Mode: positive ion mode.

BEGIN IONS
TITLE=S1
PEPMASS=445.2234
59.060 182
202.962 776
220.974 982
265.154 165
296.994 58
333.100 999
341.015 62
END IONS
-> Composition C20H38NaO7S+; not identified further. It comes off at 1.1 min.

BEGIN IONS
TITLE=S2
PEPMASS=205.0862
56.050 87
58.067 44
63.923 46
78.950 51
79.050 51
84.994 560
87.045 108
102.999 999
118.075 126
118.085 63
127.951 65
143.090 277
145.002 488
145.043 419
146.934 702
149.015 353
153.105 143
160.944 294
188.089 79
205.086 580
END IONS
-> Small ions: 87.045 C4H7O2+, 56.050 C3H6N+. No formula scored well. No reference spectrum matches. It comes off at 0.3 min.

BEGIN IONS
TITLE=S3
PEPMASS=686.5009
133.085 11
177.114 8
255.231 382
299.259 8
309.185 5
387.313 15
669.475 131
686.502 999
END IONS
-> Tentatively CCCCCCCCCCCCCC(=O)OCCOCCOCCOCCOCCOCCOCCOCCOCCOCCO or a related isomer (C34H68O12, [M+NH4]+). Likely class: Fatty Acyls. Confidence 0.50. It comes off at 1.8 min.
Possible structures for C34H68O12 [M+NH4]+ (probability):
  CCCCCCCCCCCCCC(=O)OCCOCCOCCOCCOCCOCCOCCOCCOCCOCCO 50%
  none of these 50%
Peak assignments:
  255.231 C16H31O2+
  669.475 C34H69O12+
  686.502 C34H72NO12+ precursor

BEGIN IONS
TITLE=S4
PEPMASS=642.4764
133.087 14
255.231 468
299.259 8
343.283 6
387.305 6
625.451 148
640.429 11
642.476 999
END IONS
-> Ion formula probably C32H68NO11+. Confidence 0.54. It comes off at 1.8 min.
Peak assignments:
  255.231 C16H31O2+
  625.451 C32H65O11+
  642.476 C32H68NO11+ precursor

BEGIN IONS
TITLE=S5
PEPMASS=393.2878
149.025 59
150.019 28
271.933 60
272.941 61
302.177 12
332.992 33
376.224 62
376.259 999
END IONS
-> Candidate ion formulas, none certain: C21H37N4O3+ 0.50. Top candidate: [M+H]+ of C21H36N4O3. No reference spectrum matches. It comes off at 1.1 min.

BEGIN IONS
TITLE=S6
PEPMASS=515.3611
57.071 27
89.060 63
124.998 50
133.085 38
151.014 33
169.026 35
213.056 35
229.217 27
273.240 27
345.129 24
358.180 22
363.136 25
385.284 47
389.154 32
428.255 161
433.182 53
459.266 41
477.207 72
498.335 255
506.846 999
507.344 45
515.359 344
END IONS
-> Precursor loses NH3 to 498.335. Small ions: 89.060 C4H9O2+. No formula scored well. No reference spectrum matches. It comes off at 2.4 min.

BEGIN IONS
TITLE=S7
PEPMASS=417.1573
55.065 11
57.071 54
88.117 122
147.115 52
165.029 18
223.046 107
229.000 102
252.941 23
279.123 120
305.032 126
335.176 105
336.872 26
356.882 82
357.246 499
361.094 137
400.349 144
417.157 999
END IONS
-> Precursor loses C4H8 to 361.094. Small ions: 57.071 C4H9+. No formula scored well. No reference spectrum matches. It comes off at 5.1 min.

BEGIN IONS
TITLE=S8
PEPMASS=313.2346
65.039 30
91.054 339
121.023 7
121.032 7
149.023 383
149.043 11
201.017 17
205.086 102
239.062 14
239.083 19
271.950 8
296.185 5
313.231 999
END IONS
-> Small ions: 91.054 C7H7+, 65.039 C5H5+. No formula scored well. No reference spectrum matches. It comes off at 1.3 min.

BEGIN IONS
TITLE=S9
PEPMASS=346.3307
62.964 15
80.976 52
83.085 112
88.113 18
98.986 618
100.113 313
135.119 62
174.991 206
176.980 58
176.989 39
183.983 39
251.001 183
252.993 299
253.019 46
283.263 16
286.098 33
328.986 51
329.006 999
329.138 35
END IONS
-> Ion formula probably C20H44NO3+. Much of the strong signal is not assigned to this ion. It comes off at 1.3 min.

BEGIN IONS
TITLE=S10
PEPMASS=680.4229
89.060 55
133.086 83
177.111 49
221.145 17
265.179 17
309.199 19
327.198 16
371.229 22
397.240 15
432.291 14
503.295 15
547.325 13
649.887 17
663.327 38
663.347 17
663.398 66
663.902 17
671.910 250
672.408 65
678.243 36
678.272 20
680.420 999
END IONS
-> Precursor loses NH3 to 663.398. Small ions: 89.060 C4H9O2+. No formula scored well. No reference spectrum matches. It comes off at 0.3 min.

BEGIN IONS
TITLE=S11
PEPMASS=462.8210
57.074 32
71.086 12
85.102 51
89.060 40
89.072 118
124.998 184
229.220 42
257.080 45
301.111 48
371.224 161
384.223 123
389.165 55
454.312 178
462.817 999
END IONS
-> Small ions: 89.060 C4H9O2+, 71.086 C5H11+. No formula scored well. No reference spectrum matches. It comes off at 2.3 min.

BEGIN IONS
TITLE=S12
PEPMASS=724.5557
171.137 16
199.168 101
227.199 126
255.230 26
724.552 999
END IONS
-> Tentatively CCCCCCCCCCCC(=O)OCCOCCOCCOCCOCCOCCOCCOCCOC(=O)CCCCCCCCC or a related isomer (C38H74O11, [M+NH4]+). Confidence 0.56. It comes off at 4.2 min.
Possible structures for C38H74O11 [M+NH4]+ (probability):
  CCCCCCCCCCCC(=O)OCCOCCOCCOCCOCCOCCOCCOCCOC(=O)CCCCCCCCC 56%
  none of these 44%
Peak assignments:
  171.137 C10H19O2+
  199.168 C12H23O2+
  227.199 C14H27O2+
  255.230 C16H31O2+
  724.552 C38H78NO11+ precursor

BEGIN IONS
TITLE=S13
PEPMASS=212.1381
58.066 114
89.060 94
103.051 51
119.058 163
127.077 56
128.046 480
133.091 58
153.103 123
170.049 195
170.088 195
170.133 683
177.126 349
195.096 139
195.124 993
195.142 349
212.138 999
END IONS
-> Small ions: 89.060 C4H9O2+, 58.066 C3H8N+. No formula scored well. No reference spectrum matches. It comes off at 2.3 min.

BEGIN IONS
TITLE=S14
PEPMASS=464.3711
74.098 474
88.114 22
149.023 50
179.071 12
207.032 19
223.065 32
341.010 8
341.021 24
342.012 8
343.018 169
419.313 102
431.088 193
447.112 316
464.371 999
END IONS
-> Ion formula probably C28H50NO4+. This ion alone may not settle the call. It comes off at 5.0 min.

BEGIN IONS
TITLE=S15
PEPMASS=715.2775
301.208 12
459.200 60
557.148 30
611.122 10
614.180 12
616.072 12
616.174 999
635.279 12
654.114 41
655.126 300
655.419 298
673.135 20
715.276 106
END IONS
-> Candidate ion formulas, none certain: C33H47O17+ 0.15. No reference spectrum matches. It comes off at 2.2 min.

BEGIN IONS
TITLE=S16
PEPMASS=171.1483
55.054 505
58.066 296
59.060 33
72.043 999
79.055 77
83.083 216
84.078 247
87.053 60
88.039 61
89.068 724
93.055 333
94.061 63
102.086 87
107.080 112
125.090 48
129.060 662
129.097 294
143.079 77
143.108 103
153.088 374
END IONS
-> Small ions: 58.066 C3H8N+, 55.054 C4H7+. No formula scored well. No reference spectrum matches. It comes off at 0.2 min.

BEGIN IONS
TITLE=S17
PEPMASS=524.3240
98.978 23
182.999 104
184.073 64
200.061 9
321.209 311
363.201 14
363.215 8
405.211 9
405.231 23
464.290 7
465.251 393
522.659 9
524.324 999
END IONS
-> Precursor loses C3H9N to 465.251. Candidate ion formulas, none certain: C25H50NO8S+ 0.20. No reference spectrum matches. It comes off at 1.6 min.

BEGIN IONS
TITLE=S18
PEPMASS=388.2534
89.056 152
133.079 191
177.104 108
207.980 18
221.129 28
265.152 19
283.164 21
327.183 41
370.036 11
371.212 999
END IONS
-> Composition C16H38NO9+; not identified further. This scan alone may not settle the call. It comes off at 0.4 min.

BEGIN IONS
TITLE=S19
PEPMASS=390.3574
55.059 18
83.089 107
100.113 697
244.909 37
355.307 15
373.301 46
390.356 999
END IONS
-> Small ions: 100.113 C6H14N+. Candidate ion formulas, none certain: C22H48NO4+ 0.37. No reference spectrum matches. It comes off at 1.2 min.

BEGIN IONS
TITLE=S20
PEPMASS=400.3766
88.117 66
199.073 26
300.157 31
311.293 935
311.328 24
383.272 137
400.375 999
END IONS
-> Candidate ion formulas, none certain: C24H50NO3+ 0.33. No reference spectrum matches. It comes off at 2.6 min.

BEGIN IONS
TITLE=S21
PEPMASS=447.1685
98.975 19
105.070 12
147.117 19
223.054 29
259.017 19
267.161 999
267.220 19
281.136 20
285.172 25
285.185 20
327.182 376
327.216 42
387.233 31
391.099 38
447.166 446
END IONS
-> Candidate ion formulas, none certain: C21H27N4O5S+ 0.17. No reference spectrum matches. It comes off at 1.5 min.

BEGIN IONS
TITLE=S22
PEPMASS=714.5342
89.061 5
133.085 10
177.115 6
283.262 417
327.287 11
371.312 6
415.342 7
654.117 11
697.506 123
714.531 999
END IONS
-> [M+NH4]+ of C36H72O12; probably CCCCCCCCCCCCCCCC(=O)OCCOCCOCCOCCOCCOCCOCCOCCOCCOCCO or a near isomer. Likely class: Fatty Acyls. Confidence 0.70. It comes off at 2.6 min.
Possible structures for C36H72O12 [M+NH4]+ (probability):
  CCCCCCCCCCCCCCCC(=O)OCCOCCOCCOCCOCCOCCOCCOCCOCCOCCO 70%
  none of these 30%
Peak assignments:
  283.262 C18H35O2+
  697.506 C36H73O12+
  714.531 C36H76NO12+ precursor

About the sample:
Sample origin: Homo sapiens
Sample: material: plasma
Title: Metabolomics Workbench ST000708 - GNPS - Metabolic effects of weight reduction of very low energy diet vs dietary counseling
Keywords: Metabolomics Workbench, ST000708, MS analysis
